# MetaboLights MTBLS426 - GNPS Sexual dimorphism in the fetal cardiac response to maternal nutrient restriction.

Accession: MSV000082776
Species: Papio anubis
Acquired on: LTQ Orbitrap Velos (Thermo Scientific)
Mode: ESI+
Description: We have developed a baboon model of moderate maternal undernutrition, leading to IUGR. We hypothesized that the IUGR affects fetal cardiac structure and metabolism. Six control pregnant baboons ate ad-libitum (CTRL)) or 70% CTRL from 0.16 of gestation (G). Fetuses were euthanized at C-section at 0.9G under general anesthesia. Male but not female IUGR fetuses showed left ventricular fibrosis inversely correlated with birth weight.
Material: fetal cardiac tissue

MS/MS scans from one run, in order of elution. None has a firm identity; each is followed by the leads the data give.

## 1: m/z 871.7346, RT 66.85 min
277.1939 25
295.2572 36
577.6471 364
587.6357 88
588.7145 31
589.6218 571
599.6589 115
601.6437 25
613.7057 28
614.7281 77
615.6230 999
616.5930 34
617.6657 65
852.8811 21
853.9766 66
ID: Tentative composition C53H100NaO7+. A better scan would help confirm this.

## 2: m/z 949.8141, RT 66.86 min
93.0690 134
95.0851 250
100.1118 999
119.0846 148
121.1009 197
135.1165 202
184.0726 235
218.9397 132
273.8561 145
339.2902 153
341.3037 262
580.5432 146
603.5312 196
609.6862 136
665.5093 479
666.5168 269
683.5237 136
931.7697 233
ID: Low-mass fragments fit 135.1165 C10H15+, 121.1009 C9H13+, 119.0846 C9H11+, 100.1118 C6H14N+, 95.0851 C7H11+, 93.0690 C7H9+. Formula: undetermined. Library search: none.

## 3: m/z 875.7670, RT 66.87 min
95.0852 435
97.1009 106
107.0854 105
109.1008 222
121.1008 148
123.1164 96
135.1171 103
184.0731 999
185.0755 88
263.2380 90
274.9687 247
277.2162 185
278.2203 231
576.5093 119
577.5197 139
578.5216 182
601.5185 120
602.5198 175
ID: Low-mass fragments fit 135.1171 C10H15+, 123.1164 C9H15+, 121.1008 C9H13+, 109.1008 C8H13+, 107.0854 C8H11+, 97.1009 C7H13+, 95.0852 C7H11+. Formula: undetermined. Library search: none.

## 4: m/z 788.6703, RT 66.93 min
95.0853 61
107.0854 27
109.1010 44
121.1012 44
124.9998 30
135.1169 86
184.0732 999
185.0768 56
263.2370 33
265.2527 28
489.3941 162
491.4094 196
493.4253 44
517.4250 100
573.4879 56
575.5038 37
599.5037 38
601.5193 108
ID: Low-mass fragments fit 135.1169 C10H15+, 95.0853 C7H11+. Formula: undetermined. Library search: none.

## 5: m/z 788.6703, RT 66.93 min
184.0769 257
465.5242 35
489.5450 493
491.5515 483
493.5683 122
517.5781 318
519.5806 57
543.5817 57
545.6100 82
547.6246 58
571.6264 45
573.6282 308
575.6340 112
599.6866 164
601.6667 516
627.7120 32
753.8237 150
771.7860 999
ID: The ion is C49H90NO6+. A better scan would help confirm this.

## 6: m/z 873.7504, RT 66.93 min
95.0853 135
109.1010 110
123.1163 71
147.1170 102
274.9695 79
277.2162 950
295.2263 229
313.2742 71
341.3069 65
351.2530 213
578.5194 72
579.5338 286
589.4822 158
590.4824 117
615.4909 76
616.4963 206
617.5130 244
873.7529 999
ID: Low-mass fragments fit 147.1170 C11H15+, 123.1163 C9H15+, 109.1010 C8H13+, 95.0853 C7H11+. Formula: undetermined. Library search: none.

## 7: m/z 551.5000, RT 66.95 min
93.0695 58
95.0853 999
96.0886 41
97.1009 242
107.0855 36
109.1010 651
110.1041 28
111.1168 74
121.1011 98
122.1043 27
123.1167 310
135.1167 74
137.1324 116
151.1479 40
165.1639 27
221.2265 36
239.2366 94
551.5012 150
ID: Formula candidates: C35H67O4+ (87% of fragment height). Under C35H67O4+: fragments: 239.2366 C16H31O+, 137.1324 C10H17+, 135.1167 C10H15+, 123.1167 C9H15+, 121.1011 C9H13+, 111.1168 C8H15+, 109.1010 C8H13+, 97.1009 C7H13+, 95.0853 C7H11+, 93.0695 C7H9+. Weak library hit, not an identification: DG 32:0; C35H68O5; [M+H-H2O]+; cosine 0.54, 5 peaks. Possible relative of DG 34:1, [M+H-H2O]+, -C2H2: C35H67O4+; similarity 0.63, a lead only.

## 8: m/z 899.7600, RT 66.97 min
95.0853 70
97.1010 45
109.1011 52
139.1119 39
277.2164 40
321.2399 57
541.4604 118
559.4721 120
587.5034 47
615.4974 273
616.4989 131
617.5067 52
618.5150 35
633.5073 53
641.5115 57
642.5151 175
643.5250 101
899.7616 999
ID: Low-mass fragments fit 139.1119 C9H15O+, 109.1011 C8H13+, 97.1010 C7H13+, 95.0853 C7H11+. Formula: undetermined. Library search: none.

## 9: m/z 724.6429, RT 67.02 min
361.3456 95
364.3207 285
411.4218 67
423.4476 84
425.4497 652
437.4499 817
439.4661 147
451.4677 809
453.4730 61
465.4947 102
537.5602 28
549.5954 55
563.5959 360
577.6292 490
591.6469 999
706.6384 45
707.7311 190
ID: The ion is C44H86NO6+. A better scan would help confirm this.

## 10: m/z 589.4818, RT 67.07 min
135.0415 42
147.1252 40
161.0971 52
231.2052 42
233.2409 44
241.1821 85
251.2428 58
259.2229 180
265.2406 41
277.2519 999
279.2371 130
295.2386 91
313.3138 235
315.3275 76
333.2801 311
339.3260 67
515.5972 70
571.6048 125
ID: Tentative composition C37H65O5+. Estimated probability 0.79.
Assigned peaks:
  277.2519 C19H33O+
  333.2801 C22H37O2+
  339.3260 C22H43O2+

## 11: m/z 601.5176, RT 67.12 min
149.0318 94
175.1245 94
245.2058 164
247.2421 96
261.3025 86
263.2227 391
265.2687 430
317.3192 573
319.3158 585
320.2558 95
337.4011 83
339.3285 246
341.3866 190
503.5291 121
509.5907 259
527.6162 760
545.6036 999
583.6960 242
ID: Tentative composition C39H69O4+. A better scan would help confirm this. Some main peaks are unassigned, so the spectrum may be mixed.

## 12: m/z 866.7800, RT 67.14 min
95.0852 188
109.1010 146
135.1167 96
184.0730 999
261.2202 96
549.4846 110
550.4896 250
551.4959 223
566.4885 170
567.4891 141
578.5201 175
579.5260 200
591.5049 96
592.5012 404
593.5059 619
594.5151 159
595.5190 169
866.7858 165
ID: Low-mass fragments fit 135.1167 C10H15+, 109.1010 C8H13+, 95.0852 C7H11+. Formula: undetermined. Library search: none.

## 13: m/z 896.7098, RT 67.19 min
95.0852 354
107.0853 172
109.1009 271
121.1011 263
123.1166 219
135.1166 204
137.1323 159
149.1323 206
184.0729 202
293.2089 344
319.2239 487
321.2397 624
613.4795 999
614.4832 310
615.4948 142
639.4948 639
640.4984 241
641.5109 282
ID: Low-mass fragments fit 149.1323 C11H17+, 137.1323 C10H17+, 135.1166 C10H15+, 123.1166 C9H15+, 121.1011 C9H13+, 109.1009 C8H13+, 107.0853 C8H11+, 95.0852 C7H11+. Formula: undetermined. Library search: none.

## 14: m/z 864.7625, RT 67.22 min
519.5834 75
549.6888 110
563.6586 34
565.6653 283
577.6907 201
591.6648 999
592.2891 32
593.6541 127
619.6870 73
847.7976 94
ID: Tentative composition C53H102NO7+. Class: Glycerolipids. A better scan would help confirm this. Estimated probability 0.89.
Assigned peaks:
  519.5834 C37H75+

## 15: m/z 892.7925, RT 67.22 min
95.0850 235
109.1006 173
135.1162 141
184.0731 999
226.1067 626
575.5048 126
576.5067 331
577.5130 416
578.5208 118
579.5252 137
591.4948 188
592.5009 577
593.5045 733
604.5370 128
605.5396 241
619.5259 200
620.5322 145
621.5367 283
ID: Low-mass fragments fit 135.1162 C10H15+, 109.1006 C8H13+, 95.0850 C7H11+. Formula: undetermined. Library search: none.

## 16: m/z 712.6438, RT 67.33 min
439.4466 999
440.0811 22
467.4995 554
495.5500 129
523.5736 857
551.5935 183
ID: The ion is C43H86NO6+. A better scan would help confirm this.

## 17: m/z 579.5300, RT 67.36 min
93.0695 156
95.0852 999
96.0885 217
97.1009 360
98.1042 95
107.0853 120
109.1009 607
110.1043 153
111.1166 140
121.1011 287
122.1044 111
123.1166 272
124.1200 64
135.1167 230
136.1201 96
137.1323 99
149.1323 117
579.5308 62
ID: Low-mass fragments fit 149.1323 C11H17+, 137.1323 C10H17+, 135.1167 C10H15+, 123.1166 C9H15+, 121.1011 C9H13+, 111.1166 C8H15+, 109.1009 C8H13+, 107.0853 C8H11+, 97.1009 C7H13+, 95.0852 C7H11+, 93.0695 C7H9+. Formula candidates: C37H71O4+ (70% of fragment height). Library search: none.

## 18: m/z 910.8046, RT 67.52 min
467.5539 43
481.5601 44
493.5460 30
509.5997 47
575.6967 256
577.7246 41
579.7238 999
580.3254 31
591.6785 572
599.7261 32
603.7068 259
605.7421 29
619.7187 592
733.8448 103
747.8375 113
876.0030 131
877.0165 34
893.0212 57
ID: Tentative composition C55H108NO8+. A better scan would help confirm this.

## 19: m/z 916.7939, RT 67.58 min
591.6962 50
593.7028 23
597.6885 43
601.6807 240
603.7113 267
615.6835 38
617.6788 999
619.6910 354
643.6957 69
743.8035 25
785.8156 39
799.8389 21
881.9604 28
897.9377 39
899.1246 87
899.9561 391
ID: The ion is C57H106NO7+. A better scan would help confirm this.

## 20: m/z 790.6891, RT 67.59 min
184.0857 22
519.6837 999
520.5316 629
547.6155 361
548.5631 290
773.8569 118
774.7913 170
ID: The ion is C49H92NO6+. A better scan would help confirm this.

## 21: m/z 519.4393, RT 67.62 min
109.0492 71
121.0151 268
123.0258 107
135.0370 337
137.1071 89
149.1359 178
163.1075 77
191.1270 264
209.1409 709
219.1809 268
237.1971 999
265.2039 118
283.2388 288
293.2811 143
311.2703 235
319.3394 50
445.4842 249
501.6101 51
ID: The ion is C33H59O4+. A better scan would help confirm this. Some main peaks are unassigned, so the spectrum may be mixed.

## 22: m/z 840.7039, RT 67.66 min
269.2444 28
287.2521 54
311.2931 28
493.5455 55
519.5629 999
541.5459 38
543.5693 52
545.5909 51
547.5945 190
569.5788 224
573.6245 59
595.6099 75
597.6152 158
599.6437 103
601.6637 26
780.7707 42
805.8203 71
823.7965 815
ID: The ion is C53H94NO6+. A better scan would help confirm this.

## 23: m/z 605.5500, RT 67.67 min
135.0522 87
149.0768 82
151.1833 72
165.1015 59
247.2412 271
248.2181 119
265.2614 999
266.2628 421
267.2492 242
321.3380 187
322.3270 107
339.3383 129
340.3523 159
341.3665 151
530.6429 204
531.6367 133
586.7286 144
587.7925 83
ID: The ion is C39H73O4+. A better scan would help confirm this.

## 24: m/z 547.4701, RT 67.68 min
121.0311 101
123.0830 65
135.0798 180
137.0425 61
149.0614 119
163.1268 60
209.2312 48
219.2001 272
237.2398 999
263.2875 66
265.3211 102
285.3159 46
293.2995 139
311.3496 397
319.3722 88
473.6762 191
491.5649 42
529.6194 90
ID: The ion is C35H63O4+. A better scan would help confirm this. Some main peaks are unassigned, so the spectrum may be mixed.

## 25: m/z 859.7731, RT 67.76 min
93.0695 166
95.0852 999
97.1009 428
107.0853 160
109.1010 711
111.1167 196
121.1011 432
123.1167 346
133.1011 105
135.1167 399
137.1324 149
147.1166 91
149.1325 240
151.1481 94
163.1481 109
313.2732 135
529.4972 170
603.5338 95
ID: Tentative composition C55H103O6+.
Assigned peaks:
  93.0695 C7H9+
  95.0852 C7H11+
  97.1009 C7H13+
  107.0853 C8H11+
  109.1010 C8H13+
  111.1167 C8H15+
  121.1011 C9H13+
  123.1167 C9H15+
  133.1011 C10H13+
  135.1167 C10H15+
  137.1324 C10H17+
  147.1166 C11H15+
  149.1325 C11H17+
  151.1481 C11H19+
  163.1481 C12H19+
  313.2732 C19H37O3+
  529.4972 C36H65O2+
  603.5338 C39H71O4+
